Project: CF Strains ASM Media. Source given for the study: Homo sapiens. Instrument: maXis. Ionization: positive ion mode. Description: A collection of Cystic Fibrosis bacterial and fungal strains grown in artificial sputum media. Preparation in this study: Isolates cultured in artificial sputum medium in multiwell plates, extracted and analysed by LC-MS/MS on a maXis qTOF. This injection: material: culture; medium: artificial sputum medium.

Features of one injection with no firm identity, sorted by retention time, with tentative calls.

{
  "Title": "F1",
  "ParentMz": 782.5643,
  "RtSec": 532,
  "peaks": [[67.889, 106], [124.999, 78], [129.092, 91, "C7H13O2+"], [146.984, 140, "C4H4O4P+"], [162.959, 105], [184.043, 89], [184.074, 1000], [339.400, 91, "C24H51+"], [578.530, 87], [613.232, 87], [723.497, 91, "C39H73NaO8P+ (loss of C3H9N)"], [724.477, 159], [780.559, 156], [780.653, 88]]
}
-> Tentative composition C42H82NNaO8P+. Estimated probability 0.66.

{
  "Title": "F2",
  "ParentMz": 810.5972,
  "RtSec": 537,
  "peaks": [[86.097, 73, "C5H12N+"], [91.945, 66], [146.982, 97], [152.076, 68], [184.074, 1000, "C5H15NO4P+"], [185.078, 98], [208.002, 72], [302.182, 69], [527.342, 78], [625.505, 108], [749.513, 78], [750.524, 87], [808.585, 120], [810.602, 102, "C46H85NO8P+ (precursor)"]]
}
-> Likely the lipid PC 38:4 (C46H84NO8P, [M+H]+). Estimated probability 0.78.

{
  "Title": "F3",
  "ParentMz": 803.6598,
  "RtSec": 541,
  "peaks": [[102.086, 52], [153.132, 51], [184.073, 1000, "C5H15NO4P+"], [184.099, 139], [185.073, 58], [248.858, 50], [252.259, 55], [266.251, 59], [357.029, 63], [427.235, 54], [538.391, 54, "C27H57NO7P+"], [626.494, 54], [801.683, 60], [803.661, 100, "C45H92N2O7P+ (precursor)"]]
}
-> Tentative composition C45H92N2O7P+. A better scan would help confirm this. Estimated probability 0.85.

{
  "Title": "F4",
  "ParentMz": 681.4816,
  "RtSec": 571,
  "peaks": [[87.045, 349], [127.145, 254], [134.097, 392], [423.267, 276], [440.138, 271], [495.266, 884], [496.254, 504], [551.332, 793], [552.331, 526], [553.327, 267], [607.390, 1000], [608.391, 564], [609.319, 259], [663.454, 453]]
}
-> Tentative composition C42H67NO4P+. The selected precursor is its M+1 isotope peak.

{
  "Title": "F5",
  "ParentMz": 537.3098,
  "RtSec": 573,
  "peaks": [[82.075, 23], [96.080, 23], [110.101, 22], [121.100, 23], [137.136, 22], [216.134, 25], [252.264, 25], [262.249, 31, "C16H33NNa+"], [264.269, 633], [265.273, 133], [281.291, 43], [282.278, 245], [301.971, 24], [537.310, 1000, "C33H42N2NaO3+ (precursor)"]]
}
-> Tentative composition C33H42N2NaO3+. Another ion of the same compound would help confirm this. Estimated probability 0.77.

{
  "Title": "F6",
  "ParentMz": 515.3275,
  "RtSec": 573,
  "peaks": [[197.039, 222], [215.051, 163], [257.264, 149], [283.265, 160], [291.077, 557, "C15H16O4P+"], [292.080, 123], [347.141, 813, "C19H24O4P+"], [348.141, 352], [403.202, 1000, "C23H32O4P+"], [403.262, 112], [404.207, 442], [405.207, 147], [459.266, 296, "C27H40O4P+ (loss of C4H8)"], [460.273, 150]]
}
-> Ion C31H48O4P+, likely [M+H]+ of C31H47O4P; structure open. Estimated probability 0.84.
Candidates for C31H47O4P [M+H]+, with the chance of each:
- CC(=O)CP(=O)(Oc1ccc(C(C)(C)C)cc1C(C)(C)C)Oc1ccc(C(C)(C)C)cc1C(C)(C)C (in silico): 6%
- CC(C)(C)c1cc2c(c(C(C)(C)C)c1)OP(=O)(O)Oc1c(cc(C(C)(C)C)cc1C(C)(C)C)CCC2: 6%
- other: 88%

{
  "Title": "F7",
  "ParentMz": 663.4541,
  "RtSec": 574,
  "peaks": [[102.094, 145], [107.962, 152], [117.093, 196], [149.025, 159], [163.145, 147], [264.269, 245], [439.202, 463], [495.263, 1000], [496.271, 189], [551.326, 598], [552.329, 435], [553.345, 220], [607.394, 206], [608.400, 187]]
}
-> Tentatively Tris(2,4-di-tert-butylphenyl)phosphate, CC(C)(C)c1ccc(OP(=O)(Oc2ccc(C(C)(C)C)cc2C(C)(C)C)Oc2ccc(C(C)(C)C)cc2C(C)(C)C)c(C(C)(C)C)c1 or a related isomer (C42H63O4P, [M+H]+). Much of the strong signal is not assigned to this ion.

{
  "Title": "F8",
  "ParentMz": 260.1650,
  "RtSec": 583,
  "peaks": [[104.049, 67, "C7H6N+"], [133.050, 75], [146.061, 353, "C9H8NO+"], [147.067, 408], [174.063, 72], [175.063, 1000], [176.066, 194], [184.099, 84], [186.056, 85], [188.070, 373, "C11H10NO2+ (loss of C5H12)"], [189.078, 158], [190.076, 63], [201.112, 69], [260.165, 554, "C16H22NO2+ (precursor)"]]
}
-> Tentatively 2-heptyl-3-hydroxy-4(1H)-Quinolone, CCCCCCCc1nc2ccccc2c(O)c1O or a related isomer (C16H21NO2, [M+H]+). Likely class: Quinolines and derivatives. Estimated probability 0.53.
Candidates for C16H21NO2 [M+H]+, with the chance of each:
- 2-heptyl-3-hydroxy-4(1H)-Quinolone, CCCCCCCc1nc2ccccc2c(O)c1O: 36%
- other: 64%

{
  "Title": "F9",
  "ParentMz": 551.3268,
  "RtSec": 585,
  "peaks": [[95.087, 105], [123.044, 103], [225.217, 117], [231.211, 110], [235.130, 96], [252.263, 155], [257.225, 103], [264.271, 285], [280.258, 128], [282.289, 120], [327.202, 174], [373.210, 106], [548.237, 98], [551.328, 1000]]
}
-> No confident formula. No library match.

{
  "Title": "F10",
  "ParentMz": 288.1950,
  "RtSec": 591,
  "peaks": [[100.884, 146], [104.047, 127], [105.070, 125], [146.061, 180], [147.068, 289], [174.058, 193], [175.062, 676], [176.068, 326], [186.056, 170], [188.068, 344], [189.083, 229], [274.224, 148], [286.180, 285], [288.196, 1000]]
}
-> The ion is C18H26NO2+.

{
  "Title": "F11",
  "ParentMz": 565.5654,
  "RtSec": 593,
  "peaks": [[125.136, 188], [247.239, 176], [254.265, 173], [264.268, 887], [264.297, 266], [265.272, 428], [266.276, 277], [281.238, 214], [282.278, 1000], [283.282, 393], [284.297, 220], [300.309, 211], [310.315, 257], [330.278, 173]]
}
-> Tentative composition C36H73N2O2+. A better scan would help confirm this.

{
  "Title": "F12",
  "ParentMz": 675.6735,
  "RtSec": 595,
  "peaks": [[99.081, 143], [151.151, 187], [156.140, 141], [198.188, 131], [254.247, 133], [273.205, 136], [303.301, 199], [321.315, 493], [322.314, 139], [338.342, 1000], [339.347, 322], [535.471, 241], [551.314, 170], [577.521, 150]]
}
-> The ion is C44H87N2O2+. A better scan would help confirm this.

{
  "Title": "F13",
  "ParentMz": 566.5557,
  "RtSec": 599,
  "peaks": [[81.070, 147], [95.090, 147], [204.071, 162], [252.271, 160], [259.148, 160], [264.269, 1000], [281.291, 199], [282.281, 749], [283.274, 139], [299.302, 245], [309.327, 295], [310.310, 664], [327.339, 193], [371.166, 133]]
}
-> Tentative composition C36H72NO3+. A better scan would help confirm this.

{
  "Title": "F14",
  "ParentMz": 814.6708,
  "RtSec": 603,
  "peaks": [[83.087, 100, "C6H11+"], [92.927, 103], [110.107, 98], [160.105, 92], [184.075, 1000, "C12H10NO+"], [185.076, 182], [192.142, 128], [264.268, 191, "C18H34N+"], [352.369, 95], [577.509, 94], [616.600, 239, "C41H78NO2+"], [618.640, 102], [622.352, 95], [796.663, 152, "C47H91NO6P+ (loss of H2O)"]]
}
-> Tentative composition C47H93NO7P+. Estimated probability 0.57.

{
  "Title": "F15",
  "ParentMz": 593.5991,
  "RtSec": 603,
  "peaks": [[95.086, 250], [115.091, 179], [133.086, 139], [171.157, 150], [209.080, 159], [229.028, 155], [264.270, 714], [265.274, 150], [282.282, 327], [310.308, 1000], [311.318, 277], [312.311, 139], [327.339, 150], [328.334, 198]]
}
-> Tentative composition C38H77N2O2+.

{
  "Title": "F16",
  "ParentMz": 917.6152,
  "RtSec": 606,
  "peaks": [[259.170, 1000, "C17H23O2+"], [260.170, 277], [415.176, 372, "C23H27O7+"], [416.177, 178], [471.236, 385, "C27H35O7+"], [527.300, 213, "C31H43O7+"], [528.302, 138], [563.239, 119], [581.236, 182, "C32H37O10+"], [637.298, 216, "C36H45O10+"], [638.287, 122], [693.356, 150], [731.417, 139, "C44H59O9+"], [732.423, 148]]
}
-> [M+H]+ of C56H84O10; best candidate, uncertain: CC(C)(C)c1cc(CCC(=O)OCC(CO)(COC(=O)CCc2cc(C(C)(C)C)c(O)c(C(C)(C)C)c2)COC(=O)CCc2cc(C(C)(C)C)c(O)c(C(C)(C)C)c2)cc(C(C)(C)C)c1O. A better scan would help confirm this. Estimated probability 0.68.
Candidates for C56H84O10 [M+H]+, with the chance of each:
- CC(C)(C)c1cc(CCC(=O)OCC(CO)(COC(=O)CCc2cc(C(C)(C)C)c(O)c(C(C)(C)C)c2)COC(=O)CCc2cc(C(C)(C)C)c(O)c(C(C)(C)C)c2)cc(C(C)(C)C)c1O: 68%
- other: 32%

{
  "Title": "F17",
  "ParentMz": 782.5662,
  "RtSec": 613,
  "peaks": [[84.092, 101], [87.047, 91], [104.106, 150, "C5H14NO+"], [146.983, 643, "C4H4O4P+"], [165.164, 92, "C12H21+"], [184.074, 1000], [321.173, 98], [577.522, 136], [578.523, 200], [599.498, 275], [600.508, 171], [723.490, 200, "C39H73NaO8P+ (loss of C3H9N)"], [778.616, 102], [782.563, 293, "C42H82NNaO8P+ (precursor)"]]
}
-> Tentative composition C42H82NNaO8P+. Estimated probability 0.74.

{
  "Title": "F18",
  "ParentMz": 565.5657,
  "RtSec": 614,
  "peaks": [[93.073, 51], [136.123, 53], [264.270, 239, "C18H34N+"], [281.296, 257, "C18H37N2+"], [282.279, 884, "C18H36NO+"], [283.281, 321], [299.305, 305, "C18H39N2O+"], [309.326, 205, "C20H41N2+"], [310.309, 1000, "C20H40NO+"], [311.312, 314], [327.336, 375, "C20H43N2O+"], [328.345, 56], [329.341, 69], [563.376, 66]]
}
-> Ion C36H73N2O2+, likely [M+H]+ of C36H72N2O2; structure open. Estimated probability 0.79.
Candidates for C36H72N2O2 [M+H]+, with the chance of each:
- N-[2-(hexadecanoylamino)ethyl]octadecanamide, CCCCCCCCCCCCCCCCCC(=O)NCCNC(=O)CCCCCCCCCCCCCCC: 29%
- N-[4-(hexadecanoylamino)butyl]hexadecanamide, CCCCCCCCCCCCCCCC(=O)NCCCCNC(=O)CCCCCCCCCCCCCCC: 11%
- other: 60%

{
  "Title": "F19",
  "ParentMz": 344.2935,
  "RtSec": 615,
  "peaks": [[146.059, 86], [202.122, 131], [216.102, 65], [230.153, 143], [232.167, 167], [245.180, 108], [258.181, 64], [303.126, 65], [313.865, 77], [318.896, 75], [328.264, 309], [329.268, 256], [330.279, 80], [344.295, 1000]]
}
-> Tentative composition C23H38NO+. A better scan would help confirm this.

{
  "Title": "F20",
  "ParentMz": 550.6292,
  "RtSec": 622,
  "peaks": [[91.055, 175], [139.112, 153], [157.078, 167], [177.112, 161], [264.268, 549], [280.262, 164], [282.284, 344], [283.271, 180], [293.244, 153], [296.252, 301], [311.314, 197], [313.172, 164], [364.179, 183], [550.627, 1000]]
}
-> Tentative composition C38H80N+. Much of the strong signal is not assigned to this ion.

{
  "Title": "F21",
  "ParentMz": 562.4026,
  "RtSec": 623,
  "peaks": [[281.296, 167], [282.279, 1000, "C18H36NO+"], [283.281, 87], [299.306, 153], [300.309, 45], [307.106, 34], [309.326, 199], [310.310, 828, "C20H40NO+"], [311.315, 124], [327.338, 195], [363.174, 113, "C20H28O4P+"], [419.238, 35], [559.515, 69], [560.380, 48]]
}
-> Tentative composition C33H57NO4P+. Estimated probability 0.52.
Candidates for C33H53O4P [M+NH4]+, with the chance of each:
- bis(2,4-ditert-butylphenyl) pentyl phosphate, CCCCCOP(=O)(Oc1ccc(C(C)(C)C)cc1C(C)(C)C)Oc1ccc(C(C)(C)C)cc1C(C)(C)C: 12%
- other: 88%

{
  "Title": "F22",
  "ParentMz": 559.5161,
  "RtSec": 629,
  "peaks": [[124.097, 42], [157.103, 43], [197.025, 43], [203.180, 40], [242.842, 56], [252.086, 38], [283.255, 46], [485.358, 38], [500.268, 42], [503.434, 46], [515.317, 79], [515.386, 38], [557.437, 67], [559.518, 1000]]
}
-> Tentative composition C34H68N2NaO2+. Another ion of the same compound would help confirm this.

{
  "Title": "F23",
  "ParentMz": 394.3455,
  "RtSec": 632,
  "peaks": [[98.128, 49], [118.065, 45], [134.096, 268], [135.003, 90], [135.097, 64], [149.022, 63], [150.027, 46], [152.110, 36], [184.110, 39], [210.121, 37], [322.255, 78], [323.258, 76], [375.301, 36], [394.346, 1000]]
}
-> Tentative composition C28H44N+.

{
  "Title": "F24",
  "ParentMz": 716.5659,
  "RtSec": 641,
  "peaks": [[81.070, 98, "C6H9+"], [135.116, 122, "C10H15+"], [184.074, 148, "C12H10NO+"], [252.269, 110, "C17H34N+"], [264.269, 1000, "C18H34N+"], [265.270, 191], [369.220, 102], [506.493, 167, "C33H64NO2+"], [518.491, 205, "C34H64NO2+"], [518.628, 100], [519.496, 156, "C38H63+"], [536.497, 158], [577.517, 410, "C37H69O4+"], [578.524, 234]]
}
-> Ion C40H78NO9+, likely [M+H]+ of C40H77NO9; structure open. Estimated probability 0.97.

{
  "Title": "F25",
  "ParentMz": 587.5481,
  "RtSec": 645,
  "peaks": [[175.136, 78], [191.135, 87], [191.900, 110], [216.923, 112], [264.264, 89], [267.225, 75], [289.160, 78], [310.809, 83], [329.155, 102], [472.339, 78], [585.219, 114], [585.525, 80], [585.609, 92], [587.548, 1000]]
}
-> Tentative composition C36H72N2NaO2+. Another ion of the same compound would help confirm this.

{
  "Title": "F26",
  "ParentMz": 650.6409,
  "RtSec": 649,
  "peaks": [[105.067, 80], [132.035, 79], [184.081, 84], [252.267, 91, "C17H34N+"], [262.246, 132], [264.268, 1000, "C18H34N+"], [265.273, 448], [282.277, 482, "C18H36NO+"], [283.280, 158], [389.296, 80], [443.291, 77], [555.479, 82], [632.638, 96, "C42H82NO2+ (loss of H2O)"], [633.647, 91]]
}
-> Ion C42H84NO3+, likely [M+H]+ of C42H83NO3; structure open. Estimated probability 0.74.

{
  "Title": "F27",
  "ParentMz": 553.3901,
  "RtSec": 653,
  "peaks": [[263.197, 72, "C15H28NaO2+"], [264.267, 56], [265.271, 41], [313.181, 1000], [314.183, 215], [315.181, 49], [551.625, 50], [553.388, 427, "C30H58NaO5S+ (precursor)"]]
}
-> Tentative composition C30H58NaO5S+. Estimated probability 0.67.
Candidates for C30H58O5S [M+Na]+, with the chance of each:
- Didodecyl 3,3'-sulphinylbispropionate, CCCCCCCCCCCCOC(=O)CC[S+]([O-])CCC(=O)OCCCCCCCCCCCC: 35%
- other: 65%

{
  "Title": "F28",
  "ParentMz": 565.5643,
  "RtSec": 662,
  "peaks": [[82.067, 132], [237.243, 107], [251.956, 84], [264.269, 1000, "C18H34N+"], [265.273, 273], [281.294, 155, "C18H37N2+"], [282.280, 768, "C18H36NO+"], [283.278, 128], [284.289, 136], [299.304, 295, "C18H39N2O+"], [309.330, 170], [310.312, 653, "C20H40NO+"], [327.335, 103, "C20H43N2O+"], [389.246, 89]]
}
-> Tentatively N-[2-(hexadecanoylamino)ethyl]octadecanamide, CCCCCCCCCCCCCCCCCC(=O)NCCNC(=O)CCCCCCCCCCCCCCC or a related isomer (C36H72N2O2, [M+H]+). Estimated probability 0.61.
Candidates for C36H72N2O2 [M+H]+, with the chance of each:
- N-[2-(hexadecanoylamino)ethyl]octadecanamide, CCCCCCCCCCCCCCCCCC(=O)NCCNC(=O)CCCCCCCCCCCCCCC: 61%
- other: 39%

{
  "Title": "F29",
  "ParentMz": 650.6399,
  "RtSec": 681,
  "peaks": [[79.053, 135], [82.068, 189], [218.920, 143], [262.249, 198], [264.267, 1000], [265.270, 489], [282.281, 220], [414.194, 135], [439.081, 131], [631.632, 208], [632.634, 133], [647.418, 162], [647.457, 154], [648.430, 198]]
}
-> The ion is C42H84NO3+. A better scan would help confirm this. Much of the strong signal is not assigned to this ion.
